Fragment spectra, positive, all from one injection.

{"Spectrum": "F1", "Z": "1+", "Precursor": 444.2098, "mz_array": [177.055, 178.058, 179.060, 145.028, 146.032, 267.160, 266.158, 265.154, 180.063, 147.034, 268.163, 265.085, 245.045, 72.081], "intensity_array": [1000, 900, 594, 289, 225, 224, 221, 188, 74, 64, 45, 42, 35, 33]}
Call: Tentative composition C21H31N3NaO6+. Another ion of the same compound would help confirm this. Retention 229 s.
Peak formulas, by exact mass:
- m/z 145.028 C9H5O2+
- m/z 146.032 C5H5N3NaO+
- m/z 177.055 C10H9O3+
- m/z 179.060 C12H7N2+
- m/z 267.160 C15H23O4+

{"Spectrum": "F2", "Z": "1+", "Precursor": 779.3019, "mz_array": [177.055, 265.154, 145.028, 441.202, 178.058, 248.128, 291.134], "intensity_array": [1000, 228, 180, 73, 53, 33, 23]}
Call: C40H47N2O14+; most likely C40H46N2O14 as [M+H]+. No structure assigned. Class: Cinnamic acids and derivatives. Retention 241 s.
Peak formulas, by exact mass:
- m/z 145.028 C9H5O2+
- m/z 177.055 C10H9O3+
- m/z 265.154 C14H21N2O3+
- m/z 441.202 C24H29N2O6+

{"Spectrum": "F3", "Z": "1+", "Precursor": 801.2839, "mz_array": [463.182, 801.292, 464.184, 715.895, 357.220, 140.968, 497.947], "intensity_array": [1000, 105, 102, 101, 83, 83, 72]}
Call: C40H46N2NaO14+; most likely C40H46N2O14 as [M+Na]+. No structure assigned. Class: Cinnamic acids and derivatives. Another ion of the same compound would help confirm this. Retention 242 s.
Peak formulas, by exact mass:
- m/z 357.220 C24H30NaO+
- m/z 463.182 C20H31O12+
- m/z 801.292 C40H46N2NaO14+ (precursor)

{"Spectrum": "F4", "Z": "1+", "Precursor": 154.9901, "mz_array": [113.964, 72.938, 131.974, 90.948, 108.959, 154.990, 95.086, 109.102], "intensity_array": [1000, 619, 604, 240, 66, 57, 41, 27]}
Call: Likely inorganic or metal-containing ion. Retention 235 s.

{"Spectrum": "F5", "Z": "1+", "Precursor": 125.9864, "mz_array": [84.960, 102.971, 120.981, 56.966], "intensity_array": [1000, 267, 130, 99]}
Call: Probably not a sample metabolite as such: calcium adduct ion, CaC3H4NO2+. Retention 233 s.

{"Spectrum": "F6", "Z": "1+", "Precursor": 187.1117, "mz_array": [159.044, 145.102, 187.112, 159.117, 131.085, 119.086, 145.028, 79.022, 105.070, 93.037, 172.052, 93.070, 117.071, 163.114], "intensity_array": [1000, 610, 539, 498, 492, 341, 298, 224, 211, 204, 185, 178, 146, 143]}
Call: Tentative composition C13H15O+. Retention 235 s.
Peak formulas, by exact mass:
- m/z 93.070 C7H9+ (C6H6O lost)
- m/z 105.070 C8H9+ (C5H6O lost)
- m/z 117.071 C9H9+ (C4H6O lost)
- m/z 119.086 C9H11+ (C4H4O lost)
- m/z 131.085 C10H11+ (C3H4O lost)
- m/z 145.102 C11H13+ (C2H2O lost)
- m/z 159.117 C12H15+ (CO lost)
- m/z 187.112 C13H15O+ (precursor)
Ranked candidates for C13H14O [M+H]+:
- C=C1C=CC=CCC(C(C)=O)=CC=C1 0.10
- 2-ethyl-5-phenylpenta-2,4-dienal, CCC(C=O)=CC=Cc1ccccc1 0.05
- 2-methyl-5-(5-methylcyclohepta-1,3,6-trien-1-yl)furan, Cc1ccc(C2=CC=CC(C)C=C2)o1 0.04
- something else 0.81

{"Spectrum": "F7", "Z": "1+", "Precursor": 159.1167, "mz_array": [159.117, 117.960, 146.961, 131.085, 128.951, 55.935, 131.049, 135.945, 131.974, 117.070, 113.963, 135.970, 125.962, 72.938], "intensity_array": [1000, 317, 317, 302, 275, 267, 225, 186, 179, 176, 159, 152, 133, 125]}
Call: Composition C12H15+; not identified further. A better scan would help confirm this. Much of the strong signal is not assigned to this ion. Retention 234 s.

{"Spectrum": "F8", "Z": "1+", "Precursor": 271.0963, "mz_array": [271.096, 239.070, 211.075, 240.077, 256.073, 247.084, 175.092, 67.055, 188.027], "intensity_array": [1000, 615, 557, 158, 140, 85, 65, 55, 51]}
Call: C16H15O4+; most likely C16H14O4 as [M+H]+. No structure assigned. Retention 235 s.
Peak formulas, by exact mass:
- m/z 67.055 C5H7+
- m/z 211.075 C14H11O2+ (C2H4O2 lost)
- m/z 239.070 C15H11O3+ (CH4O lost)
- m/z 256.073 C15H12O4+•
- m/z 271.096 C16H15O4+ (precursor)
Ranked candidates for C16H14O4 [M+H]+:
- COc1cc(O)c2c(ccc3cc(OC)c(O)cc32)c1 (in silico) 0.07
- 3,5-dimethoxy-2,7-phenanthrenediol, COc1cc2c(ccc3cc(O)cc(OC)c32)cc1O 0.06
- COc1cc(O)c2c(ccc3cc(O)c(OC)cc32)c1 (in silico) 0.03
- something else 0.84

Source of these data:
Mass spectrometer: Q Exactive
This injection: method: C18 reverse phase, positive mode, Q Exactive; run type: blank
Title: ONR Primary - Stool and Plasma
Tags: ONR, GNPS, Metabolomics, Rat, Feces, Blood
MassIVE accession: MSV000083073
